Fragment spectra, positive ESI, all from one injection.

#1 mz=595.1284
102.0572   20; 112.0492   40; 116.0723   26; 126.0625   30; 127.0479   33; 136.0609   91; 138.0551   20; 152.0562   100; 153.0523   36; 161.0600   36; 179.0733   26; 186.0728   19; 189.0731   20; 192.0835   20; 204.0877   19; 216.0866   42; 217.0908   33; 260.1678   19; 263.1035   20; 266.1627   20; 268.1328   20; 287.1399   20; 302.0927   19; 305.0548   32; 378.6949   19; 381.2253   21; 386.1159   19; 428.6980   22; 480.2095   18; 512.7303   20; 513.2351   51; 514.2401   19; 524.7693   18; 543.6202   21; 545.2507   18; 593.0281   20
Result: Low-mass fragments fit 138.0551 C7H8NO2+, 112.0492 C4H6N3O+. It comes off at 192 s.

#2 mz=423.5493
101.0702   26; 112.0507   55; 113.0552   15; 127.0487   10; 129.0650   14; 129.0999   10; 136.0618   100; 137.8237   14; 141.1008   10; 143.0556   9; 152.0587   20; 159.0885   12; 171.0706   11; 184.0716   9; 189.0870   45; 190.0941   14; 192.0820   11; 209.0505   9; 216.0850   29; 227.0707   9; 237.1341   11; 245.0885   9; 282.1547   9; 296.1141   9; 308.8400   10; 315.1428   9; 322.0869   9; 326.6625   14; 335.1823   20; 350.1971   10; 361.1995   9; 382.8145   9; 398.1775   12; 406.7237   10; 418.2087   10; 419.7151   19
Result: Low-mass fragments fit 129.0650 C5H9N2O2+, 101.0702 C4H9N2O+. It comes off at 187 s.

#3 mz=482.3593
95.0875   5; 97.0632   5; 98.9860   10; 103.9211   4; 104.1072   100 [C5H14NO+]; 109.0982   5; 111.1170   5 [C8H15+]; 112.0733   4; 115.1093   5; 124.9993   11 [C2H6O4P+]; 141.1622   4 [C10H21+]; 179.0040   4; 180.9562   4; 184.0710   49; 186.0811   5; 191.0653   4; 207.1003   4 [C12H15O3+]; 210.1381   4; 240.1036   6; 265.2422   4; 270.2744   5; 279.1505   6; 291.1642   5; 292.3085   5; 309.2031   5; 313.2705   16 [C19H37O3+]; 325.1656   5; 339.2877   6 [C21H39O3+]; 340.9313   5; 341.2999   14; 342.2410   4 [C15H37NO5P+]; 342.3128   10; 365.1314   5; 367.2198   4; 401.1696   5; 482.3578   14 [precursor]
Result: Best ion formula, uncertain: C24H53NO6P+. This ion alone may not settle the call. Confidence 0.65. It comes off at 406 s.

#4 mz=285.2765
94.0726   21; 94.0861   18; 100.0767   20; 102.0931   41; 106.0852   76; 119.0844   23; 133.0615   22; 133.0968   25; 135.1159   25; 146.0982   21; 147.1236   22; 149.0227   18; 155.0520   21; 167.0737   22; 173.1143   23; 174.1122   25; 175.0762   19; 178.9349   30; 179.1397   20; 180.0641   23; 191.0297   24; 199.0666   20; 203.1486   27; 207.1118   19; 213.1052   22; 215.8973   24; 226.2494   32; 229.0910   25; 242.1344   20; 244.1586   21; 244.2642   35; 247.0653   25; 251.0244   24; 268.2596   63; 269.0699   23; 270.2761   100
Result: Not annotated. It comes off at 344 s.

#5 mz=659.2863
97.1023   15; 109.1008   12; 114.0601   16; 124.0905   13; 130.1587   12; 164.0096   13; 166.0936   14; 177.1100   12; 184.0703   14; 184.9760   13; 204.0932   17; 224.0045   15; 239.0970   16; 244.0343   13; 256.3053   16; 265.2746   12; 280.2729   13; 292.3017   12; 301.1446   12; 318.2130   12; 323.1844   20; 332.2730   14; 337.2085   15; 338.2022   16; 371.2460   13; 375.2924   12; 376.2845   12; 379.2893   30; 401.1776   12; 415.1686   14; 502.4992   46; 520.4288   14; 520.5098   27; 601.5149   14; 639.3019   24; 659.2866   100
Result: Low-mass fragments fit 130.1587 C8H20N+, 109.1008 C8H13+. It comes off at 484 s.

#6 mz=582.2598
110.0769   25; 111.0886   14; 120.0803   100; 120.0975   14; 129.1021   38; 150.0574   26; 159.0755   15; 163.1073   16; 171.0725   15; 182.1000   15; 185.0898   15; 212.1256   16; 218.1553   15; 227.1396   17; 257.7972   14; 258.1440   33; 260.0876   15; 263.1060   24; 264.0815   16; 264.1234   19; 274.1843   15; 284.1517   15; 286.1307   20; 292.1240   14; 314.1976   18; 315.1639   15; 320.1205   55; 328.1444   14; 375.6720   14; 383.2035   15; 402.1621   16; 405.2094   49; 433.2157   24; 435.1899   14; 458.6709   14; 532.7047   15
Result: Low-mass fragments fit 159.0755 C6H11N2O3+, 120.0803 C8H10N+. Possible markers: 120.0803 (phenylalanine immonium). It comes off at 235 s.

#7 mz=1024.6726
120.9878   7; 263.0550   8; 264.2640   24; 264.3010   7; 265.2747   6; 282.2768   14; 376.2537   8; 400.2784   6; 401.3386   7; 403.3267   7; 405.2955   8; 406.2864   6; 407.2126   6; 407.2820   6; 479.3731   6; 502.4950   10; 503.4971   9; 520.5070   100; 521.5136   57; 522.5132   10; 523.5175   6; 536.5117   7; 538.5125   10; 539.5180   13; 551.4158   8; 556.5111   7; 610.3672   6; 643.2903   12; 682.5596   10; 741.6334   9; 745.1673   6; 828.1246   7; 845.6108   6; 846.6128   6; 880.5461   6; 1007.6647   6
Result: Ion C52H98NO18+, likely [M+H]+ of C52H97NO18; structure open. Some main peaks are unassigned, so the spectrum may be mixed. It comes off at 554 s.

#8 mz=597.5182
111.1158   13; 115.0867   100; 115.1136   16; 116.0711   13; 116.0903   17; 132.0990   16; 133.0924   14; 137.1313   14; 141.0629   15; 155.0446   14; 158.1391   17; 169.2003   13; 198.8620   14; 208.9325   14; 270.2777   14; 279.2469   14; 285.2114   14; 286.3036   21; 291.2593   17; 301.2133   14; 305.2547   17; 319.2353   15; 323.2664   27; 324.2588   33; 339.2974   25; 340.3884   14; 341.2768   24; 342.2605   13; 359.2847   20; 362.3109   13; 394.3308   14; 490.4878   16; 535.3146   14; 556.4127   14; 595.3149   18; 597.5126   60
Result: Low-mass fragments fit 137.1313 C10H17+, 116.0711 C5H10NO2+, 115.0867 C5H11N2O+, 111.1158 C8H15+. It comes off at 539 s.

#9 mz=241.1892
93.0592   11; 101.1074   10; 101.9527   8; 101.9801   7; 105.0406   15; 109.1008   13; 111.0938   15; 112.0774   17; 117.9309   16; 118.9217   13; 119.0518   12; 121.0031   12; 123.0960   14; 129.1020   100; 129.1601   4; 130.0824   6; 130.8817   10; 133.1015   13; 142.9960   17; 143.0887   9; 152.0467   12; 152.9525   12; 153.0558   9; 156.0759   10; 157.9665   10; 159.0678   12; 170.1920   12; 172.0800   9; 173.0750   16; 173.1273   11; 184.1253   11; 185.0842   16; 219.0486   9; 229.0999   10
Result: Ion C13H25N2O2+, likely [M+H]+ of C13H24N2O2; structure open. Some main peaks are unassigned, so the spectrum may be mixed. It comes off at 276 s.

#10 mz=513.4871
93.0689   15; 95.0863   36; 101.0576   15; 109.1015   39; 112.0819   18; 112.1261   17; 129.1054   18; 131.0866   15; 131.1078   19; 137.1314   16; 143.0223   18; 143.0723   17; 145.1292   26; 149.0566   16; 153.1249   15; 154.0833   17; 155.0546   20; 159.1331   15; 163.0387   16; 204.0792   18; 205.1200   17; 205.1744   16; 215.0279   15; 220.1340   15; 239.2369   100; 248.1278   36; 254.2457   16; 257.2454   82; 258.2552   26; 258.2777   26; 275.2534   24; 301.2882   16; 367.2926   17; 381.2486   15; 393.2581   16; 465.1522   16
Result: The ion at 257.2454 would be the monomer if this is a proton-bound dimer. Tentative formulas, best first: C32H65O4+ (35% of fragment height). Low-mass fragments fit 137.1314 C10H17+, 109.1015 C8H13+, 95.0863 C7H11+, 93.0689 C7H9+. It comes off at 509 s.

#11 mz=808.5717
184.0726   100 [C5H15NO4P+]; 184.8111   5; 185.0763   13; 237.1092   6; 252.1625   6; 286.3067   5; 301.1464   11; 306.8688   6; 325.1512   7; 326.1987   6; 356.2141   8; 369.3647   6; 391.1866   6; 395.3575   7; 400.8470   6; 421.2758   6 [C21H41O8+]; 426.7035   8; 440.2121   9; 455.0713   6; 455.3512   6; 456.0811   7; 479.2205   5; 484.2425   6; 496.3250   6; 497.3397   6; 518.0550   6; 550.3610   6; 625.5055   5; 634.0084   7; 651.4608   6; 690.4662   6 [C36H69NO9P+]; 749.3892   6; 752.5216   5; 755.5457   6 [C39H80O11P+]; 805.2700   5; 808.5687   8 [precursor]
Result: Best ion formula, uncertain: C42H83NO11P+. This scan alone may not settle the call. Confidence 0.79. It comes off at 456 s.
Ranked candidates: CCCCCCCCCCCCCCCC(=O)OCC(COP(=O)([O-])OCC[N+](C)(C)C)OC(=O)CCCCCCCC1OOC(CCCCCCCC)O1 as [M+H]+, p=0.31; CCCCCCCCCCCCCCCC(=O)OCC(COP(=O)(O)OCC[N+](C)(C)C)OC(=O)CCCCCCCC1OOOC1CCCCCCCC as [M]+, p=0.05; none of these, p=0.64

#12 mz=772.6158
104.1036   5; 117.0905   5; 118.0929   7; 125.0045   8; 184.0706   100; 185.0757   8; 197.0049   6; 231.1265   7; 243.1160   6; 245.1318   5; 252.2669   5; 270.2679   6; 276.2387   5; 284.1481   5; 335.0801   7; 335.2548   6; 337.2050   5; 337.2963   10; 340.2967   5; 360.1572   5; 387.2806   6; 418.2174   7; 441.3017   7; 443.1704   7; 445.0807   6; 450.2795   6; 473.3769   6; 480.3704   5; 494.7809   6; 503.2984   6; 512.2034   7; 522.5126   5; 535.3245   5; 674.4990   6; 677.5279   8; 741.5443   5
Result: The ion is C44H87NO7P+. It comes off at 528 s.

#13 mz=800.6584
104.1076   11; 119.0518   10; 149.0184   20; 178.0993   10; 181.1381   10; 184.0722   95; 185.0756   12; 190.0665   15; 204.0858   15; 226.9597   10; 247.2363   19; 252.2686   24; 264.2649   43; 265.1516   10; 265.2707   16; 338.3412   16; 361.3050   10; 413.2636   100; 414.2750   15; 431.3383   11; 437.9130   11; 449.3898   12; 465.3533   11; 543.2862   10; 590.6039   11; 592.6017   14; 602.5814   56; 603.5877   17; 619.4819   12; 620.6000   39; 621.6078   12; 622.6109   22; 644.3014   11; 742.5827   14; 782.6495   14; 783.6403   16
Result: Mass differences fit H2O to 782.6495, C6H12O6 to 620.6000. Low-mass fragments fit 104.1076 C5H14NO+. It comes off at 555 s.

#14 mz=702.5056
111.1137   11; 123.0431   12 [C7H7O2+]; 125.0001   9 [C2H6O4P+]; 137.1313   11 [C10H17+]; 168.0619   11; 173.1319   8 [C13H17+]; 184.0717   100 [C5H15NO4P+]; 185.0824   14 [C12H11NO+•]; 187.0801   9; 188.0793   10; 206.9031   8; 237.2227   10; 247.1497   9; 256.2673   12; 265.2780   8; 280.2644   10 [C18H34NO+]; 299.1044   8; 327.1979   9; 337.2698   11; 351.1114   10; 369.1807   11 [C19H30O5P+]; 370.3466   11 [C26H44N+]; 377.2377   10; 389.3020   10 [C25H41O3+]; 391.2617   11 [C20H40O5P+]; 421.2680   10 [C21H42O6P+]; 478.9076   9; 517.3995   9 [C29H58O5P+]; 523.4720   9 [C33H63O4+]; 561.4865   21 [C36H65O4+]; 562.4867   19; 563.4944   12; 564.5405   20; 565.5338   10; 669.5159   8; 702.4999   12 [precursor]
Result: Best ion formula, uncertain: C38H73NO8P+. Likely class: Glycerophospholipids. Confidence 0.75. It comes off at 530 s.

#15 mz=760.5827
115.0773   3; 124.0905   4; 166.0859   3; 184.0730   100 [C5H15NO4P+]; 185.0769   15; 186.0754   3; 221.1367   3; 267.1104   3; 316.2056   3; 453.1779   4; 603.5325   3; 617.5093   4; 623.5034   13 [C41H67O4+]; 624.5092   3; 760.5858   4 [precursor]
Result: Probably PC 34:1, C42H82NO8P, as [M+H]+. Confidence 0.75. It comes off at 525 s.

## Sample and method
Sample origin: Homo sapiens
Acquired on: maXis
Clinical group: cystic fibrosis
Treatment: culture in medium at set pH
Material: cystic fibrosis sputum
Dose: pH 5.5
Project: WinCF pH Experiment Dec 2015
